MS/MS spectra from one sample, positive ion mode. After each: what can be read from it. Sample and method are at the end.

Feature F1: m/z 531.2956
'531.2942': 100 = C30H43O8+ (precursor)
'513.1202': 54
'513.2844': 53 = C30H41O7+ (H2O lost)
'409.2732': 53 = C27H37O3+
'267.1746': 52 = C19H23O+
'297.2212': 43 = C21H29O+
'113.0598': 42 = C6H9O2+
'85.0648': 38 = C5H9O+
'259.0602': 31 = C14H11O5+
'455.2429': 29 = C27H35O6+ (C3H8O2 lost)
'485.1260': 27
'123.0805': 25 = C8H11O+
'273.0396': 22 = C14H9O6+
'121.0648': 20 = C8H9O+
'351.2312': 20 = C24H31O2+
'467.1159': 20
'95.0492': 20 = C6H7O+
'391.2627': 18 = C27H35O2+
'495.1084': 17
'245.0446': 16 = C13H9O5+
'67.0544': 16 = C5H7+
'97.0648': 15 = C6H9O+
Annotation: Ion formula probably C30H43O8+. (p = 0.63). Retention 307 s.

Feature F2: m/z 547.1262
'485.1237': 100 = C28H21O8+ (CH2O3 lost)
'529.1176': 32
'243.0652': 20 = C14H11O4+
'486.1285': 17
'271.0598': 10 = C15H11O5+
'470.1012': 7
'272.0678': 7
'142.0265': 7
'420.0714': 6
'530.1196': 6
'455.1181': 5
'501.1246': 5
Annotation: Ion C29H23O11+, likely [M+H]+ of C29H22O11; structure open. (p = 0.80). Retention 308 s.

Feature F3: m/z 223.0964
'149.0233': 100 = C8H5O3+ (C4H10O lost)
'181.0859': 37 = C10H13O3+ (C2H2O lost)
'223.0962': 35 = C12H15O4+ (precursor)
'177.0546': 32 = C10H9O3+ (C2H6O lost)
'205.0859': 26 = C12H13O3+ (H2O lost)
'159.9691': 19
'109.0648': 17 = C7H9O+
'149.0596': 16 = C9H9O2+ (C3H6O2 lost)
'113.9637': 14
'111.0441': 14 = C6H7O2+
'141.9586': 12
'182.9852': 9
'81.0699': 7 = C6H9+
'145.0650': 6 = C10H9O+ (C2H6O3 lost)
'187.0753': 6 = C12H11O2+ (2 H2O lost)
'131.9742': 6
'135.0441': 6 = C8H7O2+ (C4H8O2 lost)
'119.0491': 6 = C8H7O+
'183.1014': 5
'58.0654': 5
'178.1224': 5
'200.9723': 5
Annotation: [M+H]+ of C12H14O4; best candidate, uncertain: Diethyl phthalate, CCOC(=O)c1ccccc1C(=O)OCC. (p = 0.65). Retention 310 s.
Structure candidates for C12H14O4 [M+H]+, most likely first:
Diethyl phthalate, CCOC(=O)c1ccccc1C(=O)OCC: 0.65
other: 0.35

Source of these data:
Source: Alternaria
MS platform: Q Exactive
Run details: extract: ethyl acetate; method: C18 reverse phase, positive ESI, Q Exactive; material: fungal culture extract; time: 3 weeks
Data set: Chemical and Genetic Fungal Diversity
